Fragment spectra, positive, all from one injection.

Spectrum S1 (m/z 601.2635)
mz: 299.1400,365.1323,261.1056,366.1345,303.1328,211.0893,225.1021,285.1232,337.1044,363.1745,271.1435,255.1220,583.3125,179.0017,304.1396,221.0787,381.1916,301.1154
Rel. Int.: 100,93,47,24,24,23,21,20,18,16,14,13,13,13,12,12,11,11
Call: Best ion formula, uncertain: C33H37N4O7+. This scan alone may not settle the call. It comes off at 4.4 min.
Chance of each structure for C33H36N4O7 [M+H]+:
C=CC1=C(C)C(=Cc2[nH]c(CC3=C(CCC(=O)O)C4(C)OC5(C=C4N3)NC(=O)C(C)=C5C=C)c(CCC(=O)O)c2C)NC1=O (0.03)
C=CC1=C(C)C(=Cc2[nH]c(Cc3[nH]c(C=C4NC(=O)C(C)=C4C=C)c(C)c3CCC(=O)O)c(CCC(=O)O)c2C)N(O)C1=O (0.03)
C=CC1=C(C)C(=O)NC1=Cc1[nH]c(CC2=C(CCC(=O)O)C3(C)OC4(C=C3N2)NC(=O)C(C=C)=C4C)c(CCC(=O)O)c1C (0.03)
C=CC1=C(C)C(=Cc2[nH]c(Cc3[nH]c(C=C4NC(=O)C(C)=C4C=C)c(C)c3CCC(=O)O)c(CCC(=O)O)c2C)[NH+]([O-])C1=O (0.03)
other (0.88)
Annotated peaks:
365.1323 = C17H21N2O7+
304.1396 = C16H20N2O4+•
303.1328 = C16H19N2O4+
301.1154 = C16H17N2O4+
299.1400 = C20H17N3+•
285.1232 = C16H17N2O3+
271.1435 = C16H19N2O2+
225.1021 = C14H13N2O+
221.0787 = C10H11N3O3+•

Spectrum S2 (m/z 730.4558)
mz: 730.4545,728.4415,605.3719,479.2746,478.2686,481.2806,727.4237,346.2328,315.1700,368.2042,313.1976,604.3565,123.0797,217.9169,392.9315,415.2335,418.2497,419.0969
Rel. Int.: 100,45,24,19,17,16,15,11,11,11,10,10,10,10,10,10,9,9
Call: By mass alone: 123.0797 C8H11O+. It comes off at 4.4 min.

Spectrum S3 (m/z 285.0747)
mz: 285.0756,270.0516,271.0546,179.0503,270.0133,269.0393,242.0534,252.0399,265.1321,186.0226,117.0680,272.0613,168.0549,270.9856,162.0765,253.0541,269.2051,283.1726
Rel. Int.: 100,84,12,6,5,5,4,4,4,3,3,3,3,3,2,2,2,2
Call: C16H13O5+; most likely C16H12O5 as [M+H]+. No structure assigned. Class: Flavonoids. It comes off at 4.5 min.
Chance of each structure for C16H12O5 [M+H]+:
Galangin 3-methyl ether, COc1c(-c2ccccc2)oc2cc(O)cc(O)c2c1=O (0.13)
biochanin A, COc1ccc(-c2coc3cc(O)cc(O)c3c2=O)cc1 (0.04)
other (0.83)
Annotated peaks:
285.0756 = C16H13O5+ precursor
270.0516 = C15H10O5+•

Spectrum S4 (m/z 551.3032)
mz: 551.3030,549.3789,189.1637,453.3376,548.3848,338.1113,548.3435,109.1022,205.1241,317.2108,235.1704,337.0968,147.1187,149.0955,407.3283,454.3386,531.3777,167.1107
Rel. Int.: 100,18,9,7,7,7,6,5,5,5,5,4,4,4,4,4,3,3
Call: Best ion formula, uncertain: C30H47O7S+. It comes off at 5.0 min.

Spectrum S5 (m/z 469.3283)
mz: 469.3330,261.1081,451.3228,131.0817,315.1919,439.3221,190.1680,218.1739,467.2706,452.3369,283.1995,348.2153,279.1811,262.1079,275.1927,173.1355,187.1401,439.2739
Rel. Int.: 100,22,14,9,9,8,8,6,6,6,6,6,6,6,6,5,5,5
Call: Not annotated. It comes off at 5.2 min.

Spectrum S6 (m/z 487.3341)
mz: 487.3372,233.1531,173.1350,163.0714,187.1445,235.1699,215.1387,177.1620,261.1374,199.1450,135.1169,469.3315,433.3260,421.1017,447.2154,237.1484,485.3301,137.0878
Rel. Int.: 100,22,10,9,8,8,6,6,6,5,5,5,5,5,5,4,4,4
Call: By mass alone: 135.1169 C10H15+. It comes off at 5.2 min.

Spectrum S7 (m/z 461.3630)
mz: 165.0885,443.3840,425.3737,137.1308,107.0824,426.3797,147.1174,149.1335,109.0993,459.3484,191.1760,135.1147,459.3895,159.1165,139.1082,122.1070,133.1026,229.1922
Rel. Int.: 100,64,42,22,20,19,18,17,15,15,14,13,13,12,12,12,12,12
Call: Best ion formula, uncertain: C29H49O4+. Much of the strong signal is not assigned to this ion. It comes off at 7.7 min.

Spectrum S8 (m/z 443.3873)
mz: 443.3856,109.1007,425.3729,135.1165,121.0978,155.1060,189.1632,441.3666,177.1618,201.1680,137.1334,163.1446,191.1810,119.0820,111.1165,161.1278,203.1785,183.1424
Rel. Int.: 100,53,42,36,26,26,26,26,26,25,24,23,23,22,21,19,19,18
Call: Composition C30H51O2+; not identified further. It comes off at 8.3 min.

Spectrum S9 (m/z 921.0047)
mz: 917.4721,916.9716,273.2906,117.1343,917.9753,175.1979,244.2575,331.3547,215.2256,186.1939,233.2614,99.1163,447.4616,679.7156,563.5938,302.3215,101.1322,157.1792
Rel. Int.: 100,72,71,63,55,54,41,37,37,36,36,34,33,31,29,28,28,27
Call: By mass alone: 101.1322 C7H17+, 99.1163 C7H15+. It comes off at 9.5 min.

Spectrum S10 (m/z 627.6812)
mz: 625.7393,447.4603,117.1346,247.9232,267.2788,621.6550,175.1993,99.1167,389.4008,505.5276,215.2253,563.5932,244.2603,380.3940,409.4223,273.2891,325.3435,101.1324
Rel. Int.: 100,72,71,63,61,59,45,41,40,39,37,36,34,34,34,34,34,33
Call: By mass alone: 101.1324 C7H17+, 99.1167 C7H15+. It comes off at 9.5 min.

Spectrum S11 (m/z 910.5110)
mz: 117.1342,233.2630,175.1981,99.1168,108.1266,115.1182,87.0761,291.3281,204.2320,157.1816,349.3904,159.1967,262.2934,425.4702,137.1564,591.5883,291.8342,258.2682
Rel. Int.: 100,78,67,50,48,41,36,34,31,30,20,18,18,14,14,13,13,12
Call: By mass alone: 99.1168 C7H15+. It comes off at 9.6 min.

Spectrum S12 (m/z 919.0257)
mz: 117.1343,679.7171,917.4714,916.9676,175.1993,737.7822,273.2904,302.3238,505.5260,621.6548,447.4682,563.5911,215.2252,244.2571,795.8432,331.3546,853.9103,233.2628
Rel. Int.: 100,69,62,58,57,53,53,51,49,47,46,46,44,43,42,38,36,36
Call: Unassigned. It comes off at 9.6 min.

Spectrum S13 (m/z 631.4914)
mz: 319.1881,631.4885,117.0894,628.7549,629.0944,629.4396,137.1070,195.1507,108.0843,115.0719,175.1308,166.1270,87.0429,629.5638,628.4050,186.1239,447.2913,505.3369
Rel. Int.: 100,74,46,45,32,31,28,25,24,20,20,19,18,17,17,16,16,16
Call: By mass alone: 137.1070 C8H13N2+, 87.0429 C4H7O2+. It comes off at 9.8 min.

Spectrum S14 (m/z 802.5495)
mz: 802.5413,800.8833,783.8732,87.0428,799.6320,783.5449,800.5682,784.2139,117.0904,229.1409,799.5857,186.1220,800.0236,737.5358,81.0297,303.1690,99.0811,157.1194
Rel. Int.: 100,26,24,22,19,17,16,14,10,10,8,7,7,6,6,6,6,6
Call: By mass alone: 117.0904 C6H13O2+. It comes off at 10.1 min.

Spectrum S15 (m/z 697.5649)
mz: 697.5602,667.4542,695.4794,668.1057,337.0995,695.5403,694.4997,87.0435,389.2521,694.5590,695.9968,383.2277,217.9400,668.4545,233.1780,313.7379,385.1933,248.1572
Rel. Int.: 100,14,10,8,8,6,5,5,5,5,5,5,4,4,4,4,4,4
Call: By mass alone: 87.0435 C4H7O2+. It comes off at 10.1 min.

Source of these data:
Source: Homo sapiens
Instrument: maXis
Study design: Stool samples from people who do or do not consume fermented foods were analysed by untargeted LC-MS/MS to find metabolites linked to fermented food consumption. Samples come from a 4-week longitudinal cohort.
Material: feces
Study: Danone fermentation study
Keywords: fecal, fermentation, fermented foods
Repository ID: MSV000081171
